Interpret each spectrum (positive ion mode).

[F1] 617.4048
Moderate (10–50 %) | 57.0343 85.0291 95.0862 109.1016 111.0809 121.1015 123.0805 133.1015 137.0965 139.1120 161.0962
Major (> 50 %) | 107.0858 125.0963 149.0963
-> Ion formula probably C36H57O8+. Retention time: 695 s.
Peak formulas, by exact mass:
  m/z 161.0962 C11H13O+
  m/z 149.0963 C10H13O+
  m/z 139.1120 C9H15O+
  m/z 137.0965 C9H13O+
  m/z 133.1015 C10H13+
  m/z 125.0963 C8H13O+
  m/z 123.0805 C8H11O+
  m/z 121.1015 C9H13+
  m/z 111.0809 C7H11O+
  m/z 109.1016 C8H13+
  m/z 107.0858 C8H11+
  m/z 95.0862 C7H11+
  m/z 85.0291 C4H5O2+
  m/z 57.0343 C3H5O+

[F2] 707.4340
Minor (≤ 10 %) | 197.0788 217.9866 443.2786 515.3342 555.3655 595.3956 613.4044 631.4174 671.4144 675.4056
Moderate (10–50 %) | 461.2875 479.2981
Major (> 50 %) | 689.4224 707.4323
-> Tentatively CCC1(C2CCC(CC)(C3OC(C4OC(O)(CO)C(C)CC4C)CC3C)O2)CCC2(CC(O)C(C)C(C(C)C(OC)C(C)C(=O)O)O2)O1 or a related isomer (C37H64O11, [M+Na]+). Class: Fatty Acyls. Retention time: 696 s.
Structure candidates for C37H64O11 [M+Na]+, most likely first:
  CCC1(C2CCC(CC)(C3OC(C4OC(O)(CO)C(C)CC4C)CC3C)O2)CCC2(CC(O)C(C)C(C(C)C(OC)C(C)C(=O)O)O2)O1 0.17
  Kijimicin, CCC(O)C1(C)CC(C)C(O)(C2CC(C)C(C3(C)CCC(C4CCC5(O4)OC(C(C)C(OC)C(C)C(=O)O)C(C)C(OC)C5C)O3)O2)O1 0.06
  CCC1(C2OC(C3OC(O)(CO)C(C)CC3C)CC2C)CCC(C2(C)CCC3(CC(O)C(C)C(C(C)C(CCCC(=O)O)OC)O3)O2)O1 0.06
  CCC(C(=O)O)C(OC)C(C)C1OC2(CCC(C)(C3CCC(CC)(C4OC(C5OC(O)(CO)C(C)CC5C)CC4C)O3)O2)CC(O)C1C 0.05
  none of these 0.66
Peak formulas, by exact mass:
  m/z 707.4323 C37H64NaO11+ (precursor)
  m/z 689.4224 C37H62NaO10+ (loss of H2O)
  m/z 631.4174 C35H60NaO8+ (loss of C2H4O3)
  m/z 555.3655 C32H52NaO6+
  m/z 515.3342 C29H48NaO6+
  m/z 479.2981 C25H44NaO7+
  m/z 461.2875 C25H42NaO6+

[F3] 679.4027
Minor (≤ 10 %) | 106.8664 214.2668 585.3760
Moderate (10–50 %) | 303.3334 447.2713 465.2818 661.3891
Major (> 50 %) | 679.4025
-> Composition C35H60NaO11+; not identified further. This scan alone may not settle the call. Retention time: 697 s.

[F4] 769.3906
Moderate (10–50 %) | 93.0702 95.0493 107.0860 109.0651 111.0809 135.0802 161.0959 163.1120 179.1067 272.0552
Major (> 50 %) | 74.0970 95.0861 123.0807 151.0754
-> Tentatively CCCNCc1c2c(O)c3c(O)c(C)c4c(c3c1O)C(=O)C(C)(OC=CC(OC)C(C)C(OC(C)=O)C(C)C(O)C(C)C(O)C(C)C=CC=C(C)C(=O)N2)O4 or a related isomer (C41H56N2O12, [M+H]+). Retention time: 697 s.
Structure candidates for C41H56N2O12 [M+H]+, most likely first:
  CCN(CC)C(=O)COc1cc2c(O)c3c(O)c(C)c4c(c13)C(=O)C(C)(OC=CC(OC)C(C)C(O)C(C)C(O)C(C)C(O)C(C)C=CC=C(C)C(=O)N2)O4 0.29
  CCCNCc1c2c(O)c3c(O)c(C)c4c(c3c1O)C(=O)C(C)(OC=CC(OC)C(C)C(OC(C)=O)C(C)C(O)C(C)C(O)C(C)C=CC=C(C)C(=O)N2)O4 0.07
  none of these 0.64
Peak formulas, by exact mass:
  m/z 272.0552 C14H10NO5+
  m/z 179.1067 C11H15O2+
  m/z 163.1120 C11H15O+
  m/z 161.0959 C11H13O+
  m/z 151.0754 C9H11O2+
  m/z 135.0802 C9H11O+
  m/z 123.0807 C8H11O+
  m/z 111.0809 C7H11O+
  m/z 109.0651 C7H9O+
  m/z 107.0860 C8H11+
  m/z 95.0861 C7H11+
  m/z 95.0493 C6H7O+
  m/z 93.0702 C7H9+
  m/z 74.0970 C4H12N+

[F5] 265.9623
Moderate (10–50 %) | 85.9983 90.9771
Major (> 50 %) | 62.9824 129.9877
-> Reads as inorganic or metal-containing ion. Retention time: 698 s.

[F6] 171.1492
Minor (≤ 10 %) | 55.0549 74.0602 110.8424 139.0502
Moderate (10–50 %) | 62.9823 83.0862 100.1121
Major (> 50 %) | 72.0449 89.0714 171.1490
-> Likely formula C9H18N2O ([M+H]+, ion C9H19N2O+). Retention time: 699 s.
Structure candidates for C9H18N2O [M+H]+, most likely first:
  3-Cyclohexyl-1,1-dimethylurea, CN(C)C(=O)NC1CCCCC1 0.15
  none of these 0.85
Peak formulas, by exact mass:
  m/z 171.1490 C9H19N2O+ (precursor)
  m/z 100.1121 C6H14N+ (loss of C3H5NO)
  m/z 89.0714 C3H9N2O+ (loss of C6H10)
  m/z 83.0862 C6H11+ (loss of C3H8N2O)
  m/z 74.0602 C3H8NO+ (loss of C6H11N)
  m/z 72.0449 C3H6NO+ (loss of C6H13N)
  m/z 55.0549 C4H7+

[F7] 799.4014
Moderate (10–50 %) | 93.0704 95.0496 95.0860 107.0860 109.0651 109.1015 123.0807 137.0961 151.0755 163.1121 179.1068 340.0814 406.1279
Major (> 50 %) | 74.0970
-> Ion formula probably C42H59N2O13+. Retention time: 700 s.
Peak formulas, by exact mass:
  m/z 406.1279 C23H20NO6+
  m/z 340.0814 C18H14NO6+
  m/z 179.1068 C11H15O2+
  m/z 163.1121 C11H15O+
  m/z 151.0755 C9H11O2+
  m/z 137.0961 C9H13O+
  m/z 123.0807 C8H11O+
  m/z 109.1015 C8H13+
  m/z 109.0651 C7H9O+
  m/z 107.0860 C8H11+
  m/z 95.0860 C7H11+
  m/z 95.0496 C6H7O+
  m/z 93.0704 C7H9+
  m/z 74.0970 C4H12N+

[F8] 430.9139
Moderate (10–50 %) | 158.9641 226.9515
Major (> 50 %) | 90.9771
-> Likely salt cluster ion: C6H6O12Na7+. Retention time: 700 s.

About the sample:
Mass spectrometer: Q Exactive HF
Preparation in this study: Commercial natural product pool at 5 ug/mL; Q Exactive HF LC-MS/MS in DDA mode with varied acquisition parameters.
Run details: material: commercial natural products pool; method: DDA, NCE stepped20-30-40; dose: 5 ug/mL
Project: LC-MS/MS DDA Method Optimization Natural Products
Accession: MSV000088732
